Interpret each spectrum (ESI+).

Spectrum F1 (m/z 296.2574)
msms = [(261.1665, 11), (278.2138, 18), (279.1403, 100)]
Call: Ion formula probably C18H34NO2+. Much of the strong signal is not assigned to this ion. Observed at 5.2 min.

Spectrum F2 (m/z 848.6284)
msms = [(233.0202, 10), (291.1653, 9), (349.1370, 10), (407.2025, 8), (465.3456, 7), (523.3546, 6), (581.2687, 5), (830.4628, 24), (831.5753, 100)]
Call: Composition C42H90NO15+; not identified further. This scan alone may not settle the call. Much of the strong signal is not assigned to this ion. Observed at 5.2 min.

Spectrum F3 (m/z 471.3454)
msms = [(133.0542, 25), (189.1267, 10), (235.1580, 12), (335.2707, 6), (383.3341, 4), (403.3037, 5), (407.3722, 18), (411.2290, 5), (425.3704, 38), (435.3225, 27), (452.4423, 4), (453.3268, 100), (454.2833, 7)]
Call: Composition C30H47O4+; not identified further. Much of the strong signal is not assigned to this ion. Observed at 5.3 min.

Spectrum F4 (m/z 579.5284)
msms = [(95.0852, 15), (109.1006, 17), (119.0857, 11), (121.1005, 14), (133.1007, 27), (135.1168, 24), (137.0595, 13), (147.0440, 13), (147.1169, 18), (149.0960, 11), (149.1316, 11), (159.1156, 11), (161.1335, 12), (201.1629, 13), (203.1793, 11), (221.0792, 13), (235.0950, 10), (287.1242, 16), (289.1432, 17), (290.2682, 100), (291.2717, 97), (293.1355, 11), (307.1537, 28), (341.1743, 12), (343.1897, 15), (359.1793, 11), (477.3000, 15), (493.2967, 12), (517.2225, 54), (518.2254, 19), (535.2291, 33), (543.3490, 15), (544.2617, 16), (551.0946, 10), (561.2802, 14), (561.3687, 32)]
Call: Possibly a dimer of the ion at 290.2682. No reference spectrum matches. No confident formula. Small ions: 159.1156 C12H15+, 149.1316 C11H17+, 149.0960 C10H13O+, 147.1169 C11H15+, 135.1168 C10H15+, 133.1007 C10H13+, 121.1005 C9H13+, 119.0857 C9H11+, 109.1006 C8H13+, 95.0852 C7H11+. Observed at 5.3 min.

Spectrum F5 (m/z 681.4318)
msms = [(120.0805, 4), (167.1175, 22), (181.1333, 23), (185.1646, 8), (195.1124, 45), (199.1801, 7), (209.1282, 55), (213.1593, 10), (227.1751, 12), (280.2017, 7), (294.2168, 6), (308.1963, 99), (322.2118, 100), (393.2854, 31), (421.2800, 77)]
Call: Ion formula probably C37H57N6O6+. Observed at 5.5 min.
Peak assignments: 120.0805 C8H10N+ | 167.1175 C9H15N2O+ | 181.1333 C10H17N2O+ | 185.1646 C10H21N2O+ | 195.1124 C10H15N2O2+ | 199.1801 C11H23N2O+ | 209.1282 C11H17N2O2+ | 213.1593 C11H21N2O2+ | 227.1751 C12H23N2O2+ | 280.2017 C15H26N3O2+ | 294.2168 C16H28N3O2+ | 308.1963 C16H26N3O3+ | 322.2118 C17H28N3O3+ | 393.2854 C21H37N4O3+ | 421.2800 C22H37N4O4+

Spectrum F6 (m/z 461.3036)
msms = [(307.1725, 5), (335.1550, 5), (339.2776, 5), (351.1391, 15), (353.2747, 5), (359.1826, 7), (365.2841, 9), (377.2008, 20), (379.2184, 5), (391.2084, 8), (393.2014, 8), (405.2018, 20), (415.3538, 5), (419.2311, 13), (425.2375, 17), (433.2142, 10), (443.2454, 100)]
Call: Ion formula probably C31H41O3+. Possibly formed in the source. Much of the strong signal is not assigned to this ion. Observed at 5.6 min.

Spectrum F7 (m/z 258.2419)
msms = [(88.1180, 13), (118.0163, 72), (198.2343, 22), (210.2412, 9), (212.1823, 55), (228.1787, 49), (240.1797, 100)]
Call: Ion formula probably C15H32NO2+. Much of the strong signal is not assigned to this ion. Observed at 5.6 min.

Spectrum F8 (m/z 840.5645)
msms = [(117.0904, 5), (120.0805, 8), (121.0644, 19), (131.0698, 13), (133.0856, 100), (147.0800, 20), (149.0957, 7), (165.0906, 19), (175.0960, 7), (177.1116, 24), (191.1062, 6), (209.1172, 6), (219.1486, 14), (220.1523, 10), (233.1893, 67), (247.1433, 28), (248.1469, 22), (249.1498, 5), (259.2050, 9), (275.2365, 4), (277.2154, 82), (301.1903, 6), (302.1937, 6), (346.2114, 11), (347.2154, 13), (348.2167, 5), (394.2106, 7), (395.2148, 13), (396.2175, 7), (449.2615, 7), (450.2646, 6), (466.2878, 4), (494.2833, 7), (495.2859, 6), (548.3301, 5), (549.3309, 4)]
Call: C42H82NO15+; most likely C42H78O15 as [M+NH4]+. No structure assigned. Observed at 5.6 min.
Chance of each structure for C42H78O15 [M+NH4]+: Triton X-100.14, CC(C)(C)CC(C)(C)c1ccc(OCCOCCOCCOCCOCCOCCOCCOCCOCCOCCOCCOCCOCCOCCO)cc1, p=45% | CCCCCCCCc1ccc(OCCOCCOCCOCCOCCOCCOCCOCCOCCOCCOCCOCCOCCOCCO)cc1, p=15% | not listed, p=40%
Peak assignments: 117.0904 C6H13O2+ | 121.0644 C8H9O+ | 131.0698 C6H11O3+ | 133.0856 C6H13O3+ | 147.0800 C10H11O+ | 149.0957 C10H13O+ | 165.0906 C10H13O2+ | 175.0960 C8H15O4+ | 177.1116 C8H17O4+ | 191.1062 C12H15O2+ | 209.1172 C12H17O3+ | 233.1893 C16H25O+ | 259.2050 C18H27O+ | 275.2365 C19H31O+ | 277.2154 C18H29O2+ | 302.1937 C15H28NO5+ | 346.2114 C21H30O4+•

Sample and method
Source given for the study: soil microbial community
Instrument: LTQ Orbitrap Velos Pro
Treatment: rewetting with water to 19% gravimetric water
Material: arid grassland soil
Time: 10 min after wet-up
Method: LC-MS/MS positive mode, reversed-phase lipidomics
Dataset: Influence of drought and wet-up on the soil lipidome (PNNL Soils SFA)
